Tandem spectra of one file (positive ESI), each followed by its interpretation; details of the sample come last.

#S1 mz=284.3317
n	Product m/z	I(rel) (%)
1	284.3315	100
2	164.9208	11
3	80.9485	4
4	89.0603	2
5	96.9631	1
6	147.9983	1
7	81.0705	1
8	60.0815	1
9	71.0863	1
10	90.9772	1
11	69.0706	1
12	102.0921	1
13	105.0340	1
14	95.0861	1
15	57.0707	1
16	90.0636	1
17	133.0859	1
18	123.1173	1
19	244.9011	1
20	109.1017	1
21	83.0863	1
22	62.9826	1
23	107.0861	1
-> Best ion formula, uncertain: C19H42N+. This spectrum alone may not be enough to confirm it. The spectrum may be mixed. It comes off at 6.4 min. Energy setting: 27.5.

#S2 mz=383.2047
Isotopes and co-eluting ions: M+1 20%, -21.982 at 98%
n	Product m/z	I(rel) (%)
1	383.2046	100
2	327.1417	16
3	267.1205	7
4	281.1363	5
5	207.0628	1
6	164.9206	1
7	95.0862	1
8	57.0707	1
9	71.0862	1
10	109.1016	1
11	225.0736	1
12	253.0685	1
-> Composition C18H32NaO7+; not identified further. It comes off at 6.4 min. Energy setting: 27.5.

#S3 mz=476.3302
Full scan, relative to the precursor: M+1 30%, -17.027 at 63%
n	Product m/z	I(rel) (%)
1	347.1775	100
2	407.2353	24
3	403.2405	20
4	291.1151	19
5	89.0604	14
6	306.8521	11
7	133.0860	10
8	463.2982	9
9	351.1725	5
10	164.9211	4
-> Tentatively bis(2,4-ditert-butylphenyl) hydrogen phosphite, CC(C)(C)c1ccc(OP(O)Oc2ccc(C(C)(C)C)cc2C(C)(C)C)c(C(C)(C)C)c1 (C28H43O3P, [M+NH4]+). It comes off at 6.4 min. Energy setting: 27.5.
Peak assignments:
- 291.1151 C16H20O3P+
- 347.1775 C20H28O3P+
- 403.2405 C24H36O3P+ loss of C4H11N
Candidates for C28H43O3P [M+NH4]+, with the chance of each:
- bis(2,4-ditert-butylphenyl) hydrogen phosphite, CC(C)(C)c1ccc(OP(O)Oc2ccc(C(C)(C)C)cc2C(C)(C)C)c(C(C)(C)C)c1, p=0.54
- not listed, p=0.46

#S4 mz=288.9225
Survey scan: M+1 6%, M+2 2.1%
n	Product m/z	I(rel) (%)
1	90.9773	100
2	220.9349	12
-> Likely inorganic or metal-containing ion. A better scan would help confirm this. It comes off at 6.4 min. Energy setting: 27.5.

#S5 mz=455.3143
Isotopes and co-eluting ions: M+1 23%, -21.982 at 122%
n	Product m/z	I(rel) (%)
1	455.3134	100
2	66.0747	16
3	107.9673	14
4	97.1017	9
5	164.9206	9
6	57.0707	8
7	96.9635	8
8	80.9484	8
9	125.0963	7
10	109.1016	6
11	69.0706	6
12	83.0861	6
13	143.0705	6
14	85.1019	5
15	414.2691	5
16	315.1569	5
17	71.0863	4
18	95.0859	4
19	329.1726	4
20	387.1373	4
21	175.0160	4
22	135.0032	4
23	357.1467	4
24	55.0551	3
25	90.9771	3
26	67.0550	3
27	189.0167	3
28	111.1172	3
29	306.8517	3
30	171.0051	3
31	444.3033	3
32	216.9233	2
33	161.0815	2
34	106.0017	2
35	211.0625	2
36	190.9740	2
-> Best ion formula, uncertain: C27H44NaO4+. A better scan would help confirm this. It comes off at 6.4 min. Energy setting: 27.5.

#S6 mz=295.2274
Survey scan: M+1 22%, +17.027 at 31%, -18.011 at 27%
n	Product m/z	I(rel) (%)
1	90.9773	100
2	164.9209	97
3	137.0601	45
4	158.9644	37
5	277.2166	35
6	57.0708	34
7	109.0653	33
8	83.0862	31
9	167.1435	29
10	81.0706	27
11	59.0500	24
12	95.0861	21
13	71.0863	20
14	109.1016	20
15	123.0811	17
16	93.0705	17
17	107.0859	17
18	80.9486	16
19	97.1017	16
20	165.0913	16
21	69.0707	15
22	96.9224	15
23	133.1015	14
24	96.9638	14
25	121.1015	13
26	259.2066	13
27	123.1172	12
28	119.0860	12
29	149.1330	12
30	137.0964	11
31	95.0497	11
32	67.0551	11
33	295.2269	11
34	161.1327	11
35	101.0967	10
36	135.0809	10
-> Composition C18H31O3+; not identified further. It comes off at 6.4 min. Energy setting: 27.5.
Peak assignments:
- 57.0708 C4H9+
- 59.0500 C3H7O+
- 67.0551 C5H7+
- 69.0707 C5H9+
- 71.0863 C5H11+
- 81.0706 C6H9+
- 83.0862 C6H11+
- 93.0705 C7H9+
- 95.0497 C6H7O+
- 95.0861 C7H11+
- 97.1017 C7H13+
- 101.0967 C6H13O+
- 107.0859 C8H11+
- 109.0653 C7H9O+
- 109.1016 C8H13+
- 119.0860 C9H11+
- 123.0811 C8H11O+
- 133.1015 C10H13+
- 135.0809 C9H11O+
- 137.0601 C8H9O2+
- 137.0964 C9H13O+
- 149.1330 C11H17+
- 161.1327 C12H17+
- 165.0913 C10H13O2+
- 167.1435 C11H19O+
- 259.2066 C18H27O+ loss of 2 H2O
- 277.2166 C18H29O2+ loss of H2O
- 295.2269 precursor

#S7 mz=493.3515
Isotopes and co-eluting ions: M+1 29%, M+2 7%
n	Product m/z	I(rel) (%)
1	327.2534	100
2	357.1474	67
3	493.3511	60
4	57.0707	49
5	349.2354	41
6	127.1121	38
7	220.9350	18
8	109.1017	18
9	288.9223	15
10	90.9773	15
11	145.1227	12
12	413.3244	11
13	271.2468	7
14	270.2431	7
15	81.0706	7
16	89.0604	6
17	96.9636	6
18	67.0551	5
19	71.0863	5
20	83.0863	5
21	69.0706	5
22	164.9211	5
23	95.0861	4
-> Best ion formula, uncertain: C27H50NaO6+. It comes off at 6.4 min. Energy setting: 27.5.
Peak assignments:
- 57.0707 C4H9+
- 67.0551 C5H7+
- 69.0706 C5H9+
- 71.0863 C5H11+
- 81.0706 C6H9+
- 83.0863 C6H11+
- 95.0861 C7H11+
- 109.1017 C8H13+
- 127.1121 C8H15O+
- 145.1227 C8H17O2+
- 349.2354 C19H34NaO4+
- 413.3244 C22H46NaO5+ loss of C5H4O
- 493.3511 precursor

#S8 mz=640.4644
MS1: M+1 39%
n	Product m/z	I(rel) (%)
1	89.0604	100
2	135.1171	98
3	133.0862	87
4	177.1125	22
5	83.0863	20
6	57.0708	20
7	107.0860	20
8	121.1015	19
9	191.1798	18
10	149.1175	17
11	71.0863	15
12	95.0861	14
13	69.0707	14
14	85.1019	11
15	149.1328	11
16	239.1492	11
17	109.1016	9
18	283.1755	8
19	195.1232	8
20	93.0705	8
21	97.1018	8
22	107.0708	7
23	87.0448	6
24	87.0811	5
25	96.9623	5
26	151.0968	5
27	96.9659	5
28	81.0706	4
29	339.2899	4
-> Best ion formula, uncertain: C32H66NO11+. This spectrum alone may not be enough to confirm it. It comes off at 6.4 min. Energy setting: 27.5.
Peak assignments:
- 57.0708 C4H9+
- 69.0707 C5H9+
- 71.0863 C5H11+
- 81.0706 C6H9+
- 83.0863 C6H11+
- 85.1019 C6H13+
- 87.0448 C4H7O2+
- 87.0811 C5H11O+
- 89.0604 C4H9O2+
- 93.0705 C7H9+
- 95.0861 C7H11+
- 97.1018 C7H13+
- 107.0708 C4H11O3+
- 107.0860 C8H11+
- 109.1016 C8H13+
- 133.0862 C6H13O3+
- 149.1175 C7H17O3+
- 149.1328 C11H17+
- 151.0968 C6H15O4+
- 177.1125 C8H17O4+
- 191.1798 C14H23+
- 195.1232 C8H19O5+
- 239.1492 C10H23O6+
- 283.1755 C12H27O7+
- 339.2899 C21H39O3+

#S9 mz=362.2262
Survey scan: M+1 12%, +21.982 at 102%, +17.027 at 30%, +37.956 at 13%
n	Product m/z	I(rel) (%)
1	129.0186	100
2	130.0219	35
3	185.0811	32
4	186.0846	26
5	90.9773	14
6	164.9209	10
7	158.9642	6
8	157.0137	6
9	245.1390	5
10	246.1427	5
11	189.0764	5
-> Likely Tributyl citrate, CCCCOC(=O)CC(O)(CC(=O)OCCCC)C(=O)OCCCC (C18H32O7, [M+H]+). What was isolated is the M+1 isotope of that ion. It comes off at 6.5 min. Energy setting: 27.5.

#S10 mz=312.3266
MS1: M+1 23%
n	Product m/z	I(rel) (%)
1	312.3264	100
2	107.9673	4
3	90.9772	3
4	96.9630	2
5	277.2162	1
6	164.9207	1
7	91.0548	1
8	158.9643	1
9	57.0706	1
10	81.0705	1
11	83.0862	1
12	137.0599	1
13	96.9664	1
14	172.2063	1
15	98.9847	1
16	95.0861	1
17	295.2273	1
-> Best ion formula, uncertain: C20H42NO+. This spectrum alone may not be enough to confirm it. It comes off at 6.5 min. Energy setting: 27.5.

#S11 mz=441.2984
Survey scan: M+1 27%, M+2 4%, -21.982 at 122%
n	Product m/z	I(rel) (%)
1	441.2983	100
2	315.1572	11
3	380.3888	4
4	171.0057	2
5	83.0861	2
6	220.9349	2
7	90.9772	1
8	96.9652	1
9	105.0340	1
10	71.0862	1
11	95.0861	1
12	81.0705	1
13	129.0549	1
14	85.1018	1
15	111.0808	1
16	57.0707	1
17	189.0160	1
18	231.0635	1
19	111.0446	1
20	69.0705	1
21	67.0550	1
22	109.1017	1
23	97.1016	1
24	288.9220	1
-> Likely Diisononyl phthalate, CC(C)CCCCCCOC(=O)c1ccccc1C(=O)OCCCCCCC(C)C or a close isomer (C26H42O4, [M+Na]+). It comes off at 6.5 min. Energy setting: 27.5.
Peak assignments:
- 57.0707 C4H9+
- 67.0550 C5H7+
- 69.0705 C5H9+
- 71.0862 C5H11+
- 81.0705 C6H9+
- 83.0861 C6H11+
- 85.1018 C6H13+
- 95.0861 C7H11+
- 97.1016 C7H13+
- 105.0340 C7H5O+
- 109.1017 C8H13+
- 111.0446 C6H7O2+
- 111.0808 C7H11O+
- 129.0549 C6H9O3+
- 189.0160 C8H6NaO4+
- 231.0635 C11H12NaO4+
- 315.1572 C17H24NaO4+
- 441.2983 precursor
Candidates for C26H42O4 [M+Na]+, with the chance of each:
- Diisononyl phthalate, CC(C)CCCCCCOC(=O)c1ccccc1C(=O)OCCCCCCC(C)C, p=0.81
- Bis(3,5,5-trimethylhexyl) phthalate, CC(CCOC(=O)c1ccccc1C(=O)OCCC(C)CC(C)(C)C)CC(C)(C)C, p=0.05
- Dinonyl phthalate, CCCCCCCCCOC(=O)c1ccccc1C(=O)OCCCCCCCCC, p=0.04
- not listed, p=0.10

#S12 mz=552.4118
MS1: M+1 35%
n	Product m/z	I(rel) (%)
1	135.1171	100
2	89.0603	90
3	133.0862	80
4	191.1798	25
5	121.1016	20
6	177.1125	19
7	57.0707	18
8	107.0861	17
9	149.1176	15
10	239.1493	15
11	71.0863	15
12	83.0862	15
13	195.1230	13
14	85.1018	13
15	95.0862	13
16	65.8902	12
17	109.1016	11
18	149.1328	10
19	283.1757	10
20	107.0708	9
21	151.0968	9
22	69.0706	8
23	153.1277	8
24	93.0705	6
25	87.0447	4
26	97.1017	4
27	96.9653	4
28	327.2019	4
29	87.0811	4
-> Best ion formula, uncertain: C28H58NO9+. It comes off at 6.5 min. Energy setting: 27.5.
Peak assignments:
- 57.0707 C4H9+
- 69.0706 C5H9+
- 71.0863 C5H11+
- 83.0862 C6H11+
- 85.1018 C6H13+
- 87.0447 C4H7O2+
- 87.0811 C5H11O+
- 89.0603 C4H9O2+
- 93.0705 C7H9+
- 95.0862 C7H11+
- 97.1017 C7H13+
- 107.0708 C4H11O3+
- 107.0861 C8H11+
- 109.1016 C8H13+
- 133.0862 C6H13O3+
- 149.1176 C7H17O3+
- 149.1328 C11H17+
- 151.0968 C6H15O4+
- 153.1277 C10H17O+
- 177.1125 C8H17O4+
- 191.1798 C14H23+
- 195.1230 C8H19O5+
- 239.1493 C10H23O6+
- 283.1757 C12H27O7+
- 327.2019 C14H31O8+

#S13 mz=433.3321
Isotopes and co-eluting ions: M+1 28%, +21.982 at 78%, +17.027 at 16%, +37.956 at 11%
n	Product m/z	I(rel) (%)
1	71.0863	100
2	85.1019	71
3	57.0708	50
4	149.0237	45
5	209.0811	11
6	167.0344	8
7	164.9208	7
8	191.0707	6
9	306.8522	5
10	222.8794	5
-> Likely formula C27H44O4 ([M+H]+, ion C27H45O4+). It comes off at 6.5 min. Energy setting: 27.5.
Peak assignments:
- 57.0708 C4H9+
- 71.0863 C5H11+
- 85.1019 C6H13+
- 149.0237 C8H5O3+
- 167.0344 C8H7O4+
- 191.0707 C11H11O3+
- 209.0811 C11H13O4+
Candidates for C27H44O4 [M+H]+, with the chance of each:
- CC(C)CCCCCCCOC(=O)c1ccccc1C(=O)OCCCCCCC(C)C, p=0.14
- 2-O-decyl 1-O-nonyl benzene-1,2-dicarboxylate, CCCCCCCCCCOC(=O)c1ccccc1C(=O)OCCCCCCCCC, p=0.09
- not listed, p=0.77

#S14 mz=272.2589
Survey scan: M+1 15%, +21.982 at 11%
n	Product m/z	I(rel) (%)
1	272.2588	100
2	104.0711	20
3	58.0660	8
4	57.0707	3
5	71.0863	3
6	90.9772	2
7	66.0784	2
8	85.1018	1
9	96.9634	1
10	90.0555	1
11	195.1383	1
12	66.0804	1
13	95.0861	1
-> [M+H]+ of C16H33NO2; a weak lead is 2-(Dodecyldimethylammonio)acetate, CCCCCCCCCCCC[N+](C)(C)CC(=O)[O-] or something close to it. It comes off at 6.5 min. Energy setting: 27.5.
Peak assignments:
- 57.0707 C4H9+
- 58.0660 C3H8N+
- 71.0863 C5H11+
- 85.1018 C6H13+
- 90.0555 C3H8NO2+
- 95.0861 C7H11+
- 104.0711 C4H10NO2+
- 272.2588 precursor
Candidates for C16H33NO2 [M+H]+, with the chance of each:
- 2-(Dodecyldimethylammonio)acetate, CCCCCCCCCCCC[N+](C)(C)CC(=O)[O-], p=0.69
- not listed, p=0.31

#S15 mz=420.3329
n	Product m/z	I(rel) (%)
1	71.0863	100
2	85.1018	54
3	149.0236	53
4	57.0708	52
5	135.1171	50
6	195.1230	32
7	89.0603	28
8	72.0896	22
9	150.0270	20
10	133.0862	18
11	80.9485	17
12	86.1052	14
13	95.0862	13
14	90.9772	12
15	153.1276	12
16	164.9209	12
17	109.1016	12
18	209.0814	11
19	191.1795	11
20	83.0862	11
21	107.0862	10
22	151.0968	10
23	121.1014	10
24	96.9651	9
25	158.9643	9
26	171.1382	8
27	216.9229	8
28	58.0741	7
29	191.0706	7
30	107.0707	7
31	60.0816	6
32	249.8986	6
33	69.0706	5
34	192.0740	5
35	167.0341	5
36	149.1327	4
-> Tentatively Triethylene glycol bis(2-ethylhexanoate), CCCCC(CC)C(=O)OCCOCCOCCOC(=O)C(CC)CCCC (C22H42O6, [M+NH4]+). This spectrum alone may not be enough to confirm it. The spectrum may be mixed. It comes off at 6.5 min. Energy setting: 27.5.
Peak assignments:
- 57.0708 C4H9+
- 69.0706 C5H9+
- 71.0863 C5H11+
- 83.0862 C6H11+
- 85.1018 C6H13+
- 95.0862 C7H11+
- 107.0707 C4H11O3+
- 107.0862 C8H11+
- 109.1016 C8H13+
- 149.1327 C11H17+
- 151.0968 C6H15O4+
- 153.1276 C10H17O+
- 171.1382 C10H19O2+
- 191.1795 C14H23+
- 195.1230 C8H19O5+
Candidates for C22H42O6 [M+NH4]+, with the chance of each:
- Triethylene glycol bis(2-ethylhexanoate), CCCCC(CC)C(=O)OCCOCCOCCOC(=O)C(CC)CCCC, p=0.60
- not listed, p=0.40

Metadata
Organism: Homo sapiens
Acquired on: Thermo Q Exactive Orbitrap
Sample metadata: material: adipose tissue; clinical group: healthy; extract: hexane phase (neutral lipids); sample source: Abdominal WAT; chromatography: Reversed phase; Thermo Accucore C18 (150 x 2.1mm,2.6um); extraction phase: HEX
Title: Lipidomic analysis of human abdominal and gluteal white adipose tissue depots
